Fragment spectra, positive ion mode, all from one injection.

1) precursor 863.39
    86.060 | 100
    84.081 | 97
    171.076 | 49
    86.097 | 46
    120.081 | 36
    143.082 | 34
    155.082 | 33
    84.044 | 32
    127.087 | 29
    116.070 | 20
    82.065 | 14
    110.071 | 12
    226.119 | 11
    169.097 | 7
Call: By mass alone: 171.076 C7H11N2O3+, 155.082 C7H11N2O2+, 143.082 C6H11N2O2+, 127.087 C6H11N2O+, 120.081 C8H10N+, 116.070 C5H10NO2+, 110.071 C5H8N3+, 86.097 C5H12N+, 86.060 C4H8NO+, 84.081 C5H10N+, 84.044 C4H6NO+, 82.065 C5H8N+. Commonly read as 120.081 (phenylalanine immonium), 86.097 (leucine or isoleucine immonium), 84.081 (lysine or pipecolate immonium), though other structures fit. No formula scored well. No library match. RT = 487 s

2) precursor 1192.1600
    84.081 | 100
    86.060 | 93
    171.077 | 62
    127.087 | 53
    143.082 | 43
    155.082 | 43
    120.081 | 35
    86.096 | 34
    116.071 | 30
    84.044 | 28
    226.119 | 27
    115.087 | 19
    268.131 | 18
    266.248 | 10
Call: By mass alone: 171.077 C7H11N2O3+, 155.082 C7H11N2O2+, 143.082 C6H11N2O2+, 127.087 C6H11N2O+, 120.081 C8H10N+, 116.071 C5H10NO2+, 115.087 C5H11N2O+, 86.096 C5H12N+, 86.060 C4H8NO+, 84.081 C5H10N+, 84.044 C4H6NO+. Commonly read as 120.081 (phenylalanine immonium), 86.096 (leucine or isoleucine immonium), 84.081 (lysine or pipecolate immonium), though other structures fit. No formula scored well. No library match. RT = 492 s

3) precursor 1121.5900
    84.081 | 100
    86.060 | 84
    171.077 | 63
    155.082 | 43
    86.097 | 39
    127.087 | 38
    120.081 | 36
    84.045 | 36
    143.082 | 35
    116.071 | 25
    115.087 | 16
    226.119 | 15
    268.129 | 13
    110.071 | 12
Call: By mass alone: 171.077 C7H11N2O3+, 155.082 C7H11N2O2+, 143.082 C6H11N2O2+, 127.087 C6H11N2O+, 120.081 C8H10N+, 116.071 C5H10NO2+, 115.087 C5H11N2O+, 110.071 C5H8N3+, 86.097 C5H12N+, 86.060 C4H8NO+, 84.081 C5H10N+, 84.045 C4H6NO+. Commonly read as 120.081 (phenylalanine immonium), 86.097 (leucine or isoleucine immonium), 84.081 (lysine or pipecolate immonium), though other structures fit. No formula scored well. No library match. RT = 496 s

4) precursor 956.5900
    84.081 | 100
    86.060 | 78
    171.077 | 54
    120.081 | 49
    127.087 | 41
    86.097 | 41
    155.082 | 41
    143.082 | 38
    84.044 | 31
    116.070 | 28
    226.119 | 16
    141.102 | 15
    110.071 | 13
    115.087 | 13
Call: By mass alone: 171.077 C7H11N2O3+, 155.082 C7H11N2O2+, 143.082 C6H11N2O2+, 141.102 C7H13N2O+, 127.087 C6H11N2O+, 120.081 C8H10N+, 116.070 C5H10NO2+, 115.087 C5H11N2O+, 110.071 C5H8N3+, 86.097 C5H12N+, 86.060 C4H8NO+, 84.081 C5H10N+, 84.044 C4H6NO+. Commonly read as 120.081 (phenylalanine immonium), 86.097 (leucine or isoleucine immonium), 84.081 (lysine or pipecolate immonium), though other structures fit. No formula scored well. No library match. RT = 499 s

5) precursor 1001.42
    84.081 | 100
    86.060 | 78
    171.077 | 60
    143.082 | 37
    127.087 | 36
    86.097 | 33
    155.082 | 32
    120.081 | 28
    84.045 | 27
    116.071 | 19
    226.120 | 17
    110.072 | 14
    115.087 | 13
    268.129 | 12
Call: By mass alone: 171.077 C7H11N2O3+, 155.082 C7H11N2O2+, 143.082 C6H11N2O2+, 127.087 C6H11N2O+, 120.081 C8H10N+, 116.071 C5H10NO2+, 115.087 C5H11N2O+, 110.072 C5H8N3+, 86.097 C5H12N+, 86.060 C4H8NO+, 84.081 C5H10N+, 84.045 C4H6NO+. Commonly read as 120.081 (phenylalanine immonium), 86.097 (leucine or isoleucine immonium), 84.081 (lysine or pipecolate immonium), though other structures fit. No formula scored well. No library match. RT = 500 s

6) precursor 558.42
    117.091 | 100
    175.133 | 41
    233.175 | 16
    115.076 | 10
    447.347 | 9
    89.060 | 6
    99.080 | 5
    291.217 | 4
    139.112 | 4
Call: By mass alone: 117.091 C6H13O2+, 115.076 C6H11O2+, 89.060 C4H9O2+. No formula scored well. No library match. RT = 504 s

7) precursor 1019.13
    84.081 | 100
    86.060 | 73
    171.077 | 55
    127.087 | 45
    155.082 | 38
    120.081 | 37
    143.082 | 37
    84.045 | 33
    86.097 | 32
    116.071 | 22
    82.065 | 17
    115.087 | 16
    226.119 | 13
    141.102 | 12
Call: By mass alone: 171.077 C7H11N2O3+, 155.082 C7H11N2O2+, 143.082 C6H11N2O2+, 127.087 C6H11N2O+, 120.081 C8H10N+, 116.071 C5H10NO2+, 115.087 C5H11N2O+, 86.097 C5H12N+, 86.060 C4H8NO+, 84.081 C5H10N+, 84.045 C4H6NO+, 82.065 C5H8N+. Commonly read as 120.081 (phenylalanine immonium), 86.097 (leucine or isoleucine immonium), 84.081 (lysine or pipecolate immonium), though other structures fit. No formula scored well. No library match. RT = 523 s

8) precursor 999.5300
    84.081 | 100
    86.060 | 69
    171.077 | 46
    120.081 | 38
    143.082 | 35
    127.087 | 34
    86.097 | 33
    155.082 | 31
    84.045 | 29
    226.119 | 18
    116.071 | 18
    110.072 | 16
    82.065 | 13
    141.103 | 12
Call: By mass alone: 171.077 C7H11N2O3+, 155.082 C7H11N2O2+, 143.082 C6H11N2O2+, 141.103 C7H13N2O+, 127.087 C6H11N2O+, 120.081 C8H10N+, 116.071 C5H10NO2+, 86.097 C5H12N+, 86.060 C4H8NO+, 84.081 C5H10N+, 84.045 C4H6NO+, 82.065 C5H8N+. Commonly read as 120.081 (phenylalanine immonium), 86.097 (leucine or isoleucine immonium), 84.081 (lysine or pipecolate immonium), though other structures fit. No formula scored well. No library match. RT = 525 s

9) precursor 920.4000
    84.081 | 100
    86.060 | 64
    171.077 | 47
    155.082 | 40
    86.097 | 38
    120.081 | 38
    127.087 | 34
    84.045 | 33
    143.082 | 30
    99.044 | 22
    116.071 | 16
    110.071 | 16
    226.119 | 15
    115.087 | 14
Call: By mass alone: 171.077 C7H11N2O3+, 155.082 C7H11N2O2+, 143.082 C6H11N2O2+, 127.087 C6H11N2O+, 120.081 C8H10N+, 116.071 C5H10NO2+, 115.087 C5H11N2O+, 110.071 C5H8N3+, 99.044 C5H7O2+, 86.097 C5H12N+, 86.060 C4H8NO+, 84.081 C5H10N+, 84.045 C4H6NO+. Commonly read as 120.081 (phenylalanine immonium), 110.071 (histidine immonium), 86.097 (leucine or isoleucine immonium), though other structures fit. No formula scored well. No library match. RT = 525 s

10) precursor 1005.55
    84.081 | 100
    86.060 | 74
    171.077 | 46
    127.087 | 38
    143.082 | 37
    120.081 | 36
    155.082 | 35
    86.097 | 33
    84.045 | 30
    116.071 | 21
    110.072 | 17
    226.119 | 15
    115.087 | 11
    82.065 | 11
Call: By mass alone: 171.077 C7H11N2O3+, 155.082 C7H11N2O2+, 143.082 C6H11N2O2+, 127.087 C6H11N2O+, 120.081 C8H10N+, 116.071 C5H10NO2+, 115.087 C5H11N2O+, 86.097 C5H12N+, 86.060 C4H8NO+, 84.081 C5H10N+, 84.045 C4H6NO+, 82.065 C5H8N+. Commonly read as 120.081 (phenylalanine immonium), 86.097 (leucine or isoleucine immonium), 84.081 (lysine or pipecolate immonium), though other structures fit. No formula scored well. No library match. RT = 532 s

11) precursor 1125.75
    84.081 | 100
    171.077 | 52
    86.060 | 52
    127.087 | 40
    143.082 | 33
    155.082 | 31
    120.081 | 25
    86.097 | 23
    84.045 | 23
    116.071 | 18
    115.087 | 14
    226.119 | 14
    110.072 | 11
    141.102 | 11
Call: By mass alone: 171.077 C7H11N2O3+, 155.082 C7H11N2O2+, 143.082 C6H11N2O2+, 141.102 C7H13N2O+, 127.087 C6H11N2O+, 120.081 C8H10N+, 116.071 C5H10NO2+, 115.087 C5H11N2O+, 110.072 C5H8N3+, 86.097 C5H12N+, 86.060 C4H8NO+, 84.081 C5H10N+, 84.045 C4H6NO+. Commonly read as 120.081 (phenylalanine immonium), 86.097 (leucine or isoleucine immonium), 84.081 (lysine or pipecolate immonium), though other structures fit. No formula scored well. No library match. RT = 533 s

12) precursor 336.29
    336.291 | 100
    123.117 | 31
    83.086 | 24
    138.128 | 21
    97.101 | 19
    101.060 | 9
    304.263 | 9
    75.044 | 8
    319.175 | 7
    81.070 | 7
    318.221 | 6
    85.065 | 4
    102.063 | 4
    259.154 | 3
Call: By mass alone: 138.128 C9H16N+, 123.117 C9H15+, 101.060 C5H9O2+, 97.101 C7H13+, 85.065 C5H9O+, 83.086 C6H11+, 81.070 C6H9+, 75.044 C3H7O2+. No formula scored well. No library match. RT = 533 s

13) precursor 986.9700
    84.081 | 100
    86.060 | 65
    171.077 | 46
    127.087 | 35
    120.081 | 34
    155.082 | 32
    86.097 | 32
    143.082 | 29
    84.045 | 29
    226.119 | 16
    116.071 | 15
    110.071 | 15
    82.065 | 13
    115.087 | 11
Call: By mass alone: 171.077 C7H11N2O3+, 155.082 C7H11N2O2+, 143.082 C6H11N2O2+, 127.087 C6H11N2O+, 120.081 C8H10N+, 116.071 C5H10NO2+, 115.087 C5H11N2O+, 110.071 C5H8N3+, 86.097 C5H12N+, 86.060 C4H8NO+, 84.081 C5H10N+, 84.045 C4H6NO+, 82.065 C5H8N+. Commonly read as 120.081 (phenylalanine immonium), 86.097 (leucine or isoleucine immonium), 84.081 (lysine or pipecolate immonium), though other structures fit. No formula scored well. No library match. RT = 539 s

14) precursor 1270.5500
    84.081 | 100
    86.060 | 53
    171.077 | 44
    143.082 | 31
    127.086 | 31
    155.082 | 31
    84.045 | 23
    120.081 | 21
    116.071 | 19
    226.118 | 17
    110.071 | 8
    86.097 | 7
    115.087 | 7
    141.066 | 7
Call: By mass alone: 171.077 C7H11N2O3+, 155.082 C7H11N2O2+, 143.082 C6H11N2O2+, 141.066 C6H9N2O2+, 120.081 C8H10N+, 116.071 C5H10NO2+, 115.087 C5H11N2O+, 110.071 C5H8N3+, 86.097 C5H12N+, 86.060 C4H8NO+, 84.081 C5H10N+, 84.045 C4H6NO+. Commonly read as 120.081 (phenylalanine immonium), 84.081 (lysine or pipecolate immonium), 84.045 (glutamate or glutamine fragment), though other structures fit. No formula scored well. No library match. RT = 550 s

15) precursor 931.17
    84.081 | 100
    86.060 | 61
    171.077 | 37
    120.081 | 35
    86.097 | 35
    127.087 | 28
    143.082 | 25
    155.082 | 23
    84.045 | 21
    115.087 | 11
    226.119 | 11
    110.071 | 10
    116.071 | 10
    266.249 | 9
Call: By mass alone: 171.077 C7H11N2O3+, 155.082 C7H11N2O2+, 143.082 C6H11N2O2+, 127.087 C6H11N2O+, 120.081 C8H10N+, 116.071 C5H10NO2+, 115.087 C5H11N2O+, 110.071 C5H8N3+, 86.097 C5H12N+, 86.060 C4H8NO+, 84.081 C5H10N+, 84.045 C4H6NO+. Commonly read as 120.081 (phenylalanine immonium), 86.097 (leucine or isoleucine immonium), 84.081 (lysine or pipecolate immonium), though other structures fit. No formula scored well. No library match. RT = 555 s

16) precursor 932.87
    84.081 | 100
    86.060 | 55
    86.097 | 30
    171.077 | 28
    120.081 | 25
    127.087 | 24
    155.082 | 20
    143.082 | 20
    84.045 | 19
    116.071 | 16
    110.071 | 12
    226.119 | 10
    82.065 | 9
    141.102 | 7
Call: By mass alone: 171.077 C7H11N2O3+, 155.082 C7H11N2O2+, 143.082 C6H11N2O2+, 141.102 C7H13N2O+, 127.087 C6H11N2O+, 120.081 C8H10N+, 116.071 C5H10NO2+, 110.071 C5H8N3+, 86.097 C5H12N+, 86.060 C4H8NO+, 84.081 C5H10N+, 84.045 C4H6NO+, 82.065 C5H8N+. Commonly read as 120.081 (phenylalanine immonium), 86.097 (leucine or isoleucine immonium), 84.081 (lysine or pipecolate immonium), though other structures fit. No formula scored well. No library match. RT = 557 s

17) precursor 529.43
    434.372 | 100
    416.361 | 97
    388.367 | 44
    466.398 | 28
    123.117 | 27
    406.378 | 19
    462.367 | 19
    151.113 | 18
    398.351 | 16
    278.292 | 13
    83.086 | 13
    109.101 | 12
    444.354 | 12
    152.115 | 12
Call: By mass alone: 151.113 C10H15O+, 123.117 C9H15+, 109.101 C8H13+, 83.086 C6H11+. No formula scored well. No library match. RT = 684 s

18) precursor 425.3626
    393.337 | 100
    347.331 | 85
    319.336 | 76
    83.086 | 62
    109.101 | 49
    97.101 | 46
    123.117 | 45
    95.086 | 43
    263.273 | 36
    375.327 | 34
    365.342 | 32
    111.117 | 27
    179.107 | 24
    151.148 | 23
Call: By mass alone: 151.148 C11H19+, 123.117 C9H15+, 111.117 C8H15+, 109.101 C8H13+, 97.101 C7H13+, 95.086 C7H11+, 83.086 C6H11+. No formula scored well. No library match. RT = 724 s

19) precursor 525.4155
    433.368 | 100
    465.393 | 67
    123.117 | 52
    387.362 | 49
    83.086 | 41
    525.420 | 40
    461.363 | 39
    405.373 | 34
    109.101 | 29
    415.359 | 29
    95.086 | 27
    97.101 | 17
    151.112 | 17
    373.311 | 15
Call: By mass alone: 151.112 C10H15O+, 123.117 C9H15+, 109.101 C8H13+, 97.101 C7H13+, 95.086 C7H11+, 83.086 C6H11+. No formula scored well. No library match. RT = 751 s

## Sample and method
Source given for the study: environmental samples
Mass spectrometer: Q Exactive
Preparation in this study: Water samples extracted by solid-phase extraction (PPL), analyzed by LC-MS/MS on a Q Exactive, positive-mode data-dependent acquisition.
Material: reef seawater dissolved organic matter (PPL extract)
Setting: coral reef, Moorea
Extract: solid-phase extraction (PPL)
Data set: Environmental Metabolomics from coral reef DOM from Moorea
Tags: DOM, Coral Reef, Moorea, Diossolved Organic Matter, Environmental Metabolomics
